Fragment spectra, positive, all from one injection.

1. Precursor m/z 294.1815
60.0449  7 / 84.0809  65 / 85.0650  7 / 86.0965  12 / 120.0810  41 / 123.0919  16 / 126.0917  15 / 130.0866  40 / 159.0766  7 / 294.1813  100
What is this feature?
Best ion formula, uncertain: C15H24N3O3+. Likely class: Carboxylic acids and derivatives. tR 31 s.
Possible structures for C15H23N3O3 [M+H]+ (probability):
- 0.41 phenylalanyllysine, NCCCCC(NC(=O)C(N)Cc1ccccc1)C(=O)O
- 0.59 other
Annotated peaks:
- 294.1813: C15H24N3O3+ precursor
- 159.0766: C6H11N2O3+
- 130.0866: C6H12NO2+
- 126.0917: C7H12NO+
- 123.0919: C7H11N2+
- 120.0810: C8H10N+
- 86.0965: C5H12N+
- 85.0650: C5H9O+
- 84.0809: C5H10N+
- 60.0449: C2H6NO+

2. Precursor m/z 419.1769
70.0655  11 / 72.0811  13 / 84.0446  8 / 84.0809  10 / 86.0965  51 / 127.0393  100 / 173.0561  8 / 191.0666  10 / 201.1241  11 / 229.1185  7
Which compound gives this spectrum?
Best ion formula, uncertain: C16H27N4O9+. tR 32 s.
Annotated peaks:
- 229.1185: C10H17N2O4+
- 201.1241: C9H17N2O3+
- 191.0666: C6H11N2O5+
- 173.0561: C6H9N2O4+
- 127.0393: C6H7O3+
- 86.0965: C5H12N+
- 84.0809: C5H10N+
- 84.0446: C4H6NO+
- 72.0811: C4H10N+
- 70.0655: C4H8N+

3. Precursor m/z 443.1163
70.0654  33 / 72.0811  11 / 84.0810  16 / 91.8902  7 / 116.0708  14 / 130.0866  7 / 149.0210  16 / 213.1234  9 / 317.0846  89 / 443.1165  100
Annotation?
Small ions: 130.0866 C6H12NO2+, 116.0708 C5H10NO2+, 84.0810 C5H10N+, 72.0811 C4H10N+, 70.0654 C4H8N+. Possible markers: 84.0810 (lysine or pipecolate immonium), 70.0654 (proline immonium). Formula: undetermined. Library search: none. tR 34 s.

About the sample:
Species: Mus musculus
Instrument: Q Exactive
Material: feces
Treatment: mono-colonized with Parabacteroides merdae
Dataset: Mono-Colonized GF Reporter Mice
Repository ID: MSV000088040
